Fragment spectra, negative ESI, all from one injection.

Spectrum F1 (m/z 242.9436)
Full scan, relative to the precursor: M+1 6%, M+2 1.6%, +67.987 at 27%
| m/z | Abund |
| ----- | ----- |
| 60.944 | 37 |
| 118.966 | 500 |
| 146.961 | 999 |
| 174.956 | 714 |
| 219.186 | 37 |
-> Reads as inorganic or metal-containing ion. This scan alone may not settle the call. Confidence 0.78. RT = 4.0 min CE 35.

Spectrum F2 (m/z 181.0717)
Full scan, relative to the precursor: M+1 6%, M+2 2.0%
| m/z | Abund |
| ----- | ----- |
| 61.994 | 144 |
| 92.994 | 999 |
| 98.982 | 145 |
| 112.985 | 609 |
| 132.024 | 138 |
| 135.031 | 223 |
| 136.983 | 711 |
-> Tentative composition C6H13O6-. Much of the strong signal is not assigned to this ion. RT = 3.9 min CE 35.

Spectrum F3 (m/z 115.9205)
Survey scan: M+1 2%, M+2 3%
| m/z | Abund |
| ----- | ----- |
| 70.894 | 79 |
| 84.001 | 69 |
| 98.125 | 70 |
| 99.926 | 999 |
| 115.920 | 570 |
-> Reads as inorganic or metal-containing ion. Confidence 0.65. RT = 4.1 min CE 35.

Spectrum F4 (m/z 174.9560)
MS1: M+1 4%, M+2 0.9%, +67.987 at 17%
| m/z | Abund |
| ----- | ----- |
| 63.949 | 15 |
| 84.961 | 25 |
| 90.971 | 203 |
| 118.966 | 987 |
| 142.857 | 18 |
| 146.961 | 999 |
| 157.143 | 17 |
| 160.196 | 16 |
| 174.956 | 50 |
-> Likely calcium adduct ion: CaC3H3O6-. Confidence 0.89. RT = 4.0 min CE 35.

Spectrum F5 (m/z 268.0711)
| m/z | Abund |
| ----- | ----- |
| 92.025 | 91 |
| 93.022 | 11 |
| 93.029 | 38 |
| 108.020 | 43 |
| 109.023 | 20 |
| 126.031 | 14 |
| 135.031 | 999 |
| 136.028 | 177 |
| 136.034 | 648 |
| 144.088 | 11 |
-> No formula scored well. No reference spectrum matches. The spectrum may be mixed. RT = 4.0 min CE 35.

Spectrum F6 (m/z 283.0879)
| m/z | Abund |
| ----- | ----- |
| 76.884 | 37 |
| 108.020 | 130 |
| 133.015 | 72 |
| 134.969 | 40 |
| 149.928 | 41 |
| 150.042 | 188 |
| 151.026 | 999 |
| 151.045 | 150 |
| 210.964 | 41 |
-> [M-H]- of C10H13N5O5; best candidate, uncertain: Guanosine, Nc1nc2c(ncn2C2OC(CO)C(O)C2O)c(=O)[nH]1. Likely class: Purine nucleosides. What was isolated is the M+1 isotope of that ion. Confidence 0.61. The spectrum may be mixed. RT = 4.1 min CE 35.

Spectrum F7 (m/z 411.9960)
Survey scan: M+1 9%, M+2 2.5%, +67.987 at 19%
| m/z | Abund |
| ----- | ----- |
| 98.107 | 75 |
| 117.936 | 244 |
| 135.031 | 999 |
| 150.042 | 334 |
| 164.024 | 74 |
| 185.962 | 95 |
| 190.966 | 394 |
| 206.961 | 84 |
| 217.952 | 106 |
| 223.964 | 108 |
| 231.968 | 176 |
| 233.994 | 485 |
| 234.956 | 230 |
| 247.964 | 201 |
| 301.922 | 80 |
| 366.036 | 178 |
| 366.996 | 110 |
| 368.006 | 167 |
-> Precursor loses CO2 to 368.006. No formula scored well. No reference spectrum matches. RT = 4.0 min CE 35.

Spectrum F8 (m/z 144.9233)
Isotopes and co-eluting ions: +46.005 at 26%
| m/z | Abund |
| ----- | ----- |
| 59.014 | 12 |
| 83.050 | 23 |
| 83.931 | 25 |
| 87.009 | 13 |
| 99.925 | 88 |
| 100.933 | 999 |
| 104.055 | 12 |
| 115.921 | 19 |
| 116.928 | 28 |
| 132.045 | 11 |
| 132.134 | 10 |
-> Reads as inorganic or metal-containing ion. Confidence 0.80. RT = 3.9 min CE 35.

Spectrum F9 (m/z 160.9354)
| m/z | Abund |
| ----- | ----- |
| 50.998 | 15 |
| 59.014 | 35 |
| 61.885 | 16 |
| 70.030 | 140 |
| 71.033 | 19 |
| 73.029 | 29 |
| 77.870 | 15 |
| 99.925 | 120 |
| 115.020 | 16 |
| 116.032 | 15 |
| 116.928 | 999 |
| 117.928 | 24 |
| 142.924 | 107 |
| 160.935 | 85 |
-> Reads as inorganic or metal-containing ion. Confidence 0.80. RT = 4.0 min CE 35.

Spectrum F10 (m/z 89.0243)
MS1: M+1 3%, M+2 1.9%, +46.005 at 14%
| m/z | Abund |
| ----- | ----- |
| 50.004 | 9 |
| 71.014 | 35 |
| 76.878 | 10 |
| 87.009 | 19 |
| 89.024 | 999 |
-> Likely formula C3H6O3 ([M-H]-, ion C3H5O3-). RT = 4.0 min CE 35.

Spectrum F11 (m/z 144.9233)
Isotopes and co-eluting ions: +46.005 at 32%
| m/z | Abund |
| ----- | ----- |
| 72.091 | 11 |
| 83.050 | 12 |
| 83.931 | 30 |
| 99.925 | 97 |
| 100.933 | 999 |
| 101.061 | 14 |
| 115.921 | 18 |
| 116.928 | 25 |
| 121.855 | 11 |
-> Reads as inorganic or metal-containing ion. Confidence 0.80. RT = 4.0 min CE 35.

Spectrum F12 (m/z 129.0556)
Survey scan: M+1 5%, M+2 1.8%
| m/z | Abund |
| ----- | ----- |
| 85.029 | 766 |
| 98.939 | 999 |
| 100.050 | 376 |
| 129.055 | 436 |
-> Tentative composition C6H9O3-. Much of the strong signal is not assigned to this ion. RT = 3.9 min CE 35.

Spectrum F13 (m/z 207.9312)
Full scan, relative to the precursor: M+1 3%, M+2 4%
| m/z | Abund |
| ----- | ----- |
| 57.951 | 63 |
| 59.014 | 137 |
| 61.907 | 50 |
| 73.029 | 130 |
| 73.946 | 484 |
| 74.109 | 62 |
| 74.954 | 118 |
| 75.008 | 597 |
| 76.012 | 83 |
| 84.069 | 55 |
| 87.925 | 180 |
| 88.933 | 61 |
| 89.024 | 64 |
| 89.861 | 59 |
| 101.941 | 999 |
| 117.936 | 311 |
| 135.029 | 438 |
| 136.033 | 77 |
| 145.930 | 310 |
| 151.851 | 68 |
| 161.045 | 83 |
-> Likely iron adduct ion: FeC3H4O7-. Confidence 0.71. RT = 3.9 min CE 35.

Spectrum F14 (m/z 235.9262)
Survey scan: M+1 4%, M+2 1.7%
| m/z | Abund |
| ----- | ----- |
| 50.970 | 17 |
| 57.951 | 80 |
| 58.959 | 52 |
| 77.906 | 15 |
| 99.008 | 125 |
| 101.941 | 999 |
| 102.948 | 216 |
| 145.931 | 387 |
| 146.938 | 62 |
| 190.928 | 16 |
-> Reads as inorganic or metal-containing ion. Confidence 0.80. RT = 4.0 min CE 35.

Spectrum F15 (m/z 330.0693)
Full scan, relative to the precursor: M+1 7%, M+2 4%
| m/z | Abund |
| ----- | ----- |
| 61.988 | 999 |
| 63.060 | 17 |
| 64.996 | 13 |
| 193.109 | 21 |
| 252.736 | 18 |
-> No formula scored well. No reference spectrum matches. RT = 4.1 min CE 35.

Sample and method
Organism: Homo sapiens
Mass spectrometer: Thermo Fusion Tribrid Orbitrap
Preparation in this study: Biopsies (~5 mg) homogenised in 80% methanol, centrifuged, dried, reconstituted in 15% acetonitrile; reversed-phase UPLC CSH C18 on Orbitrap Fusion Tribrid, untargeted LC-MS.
Sample metadata: treatment: before FMT-AID; clinical group: ulcerative colitis; material: colon biopsy; sample source: Biopsy; factor: Pre-FMT
Title: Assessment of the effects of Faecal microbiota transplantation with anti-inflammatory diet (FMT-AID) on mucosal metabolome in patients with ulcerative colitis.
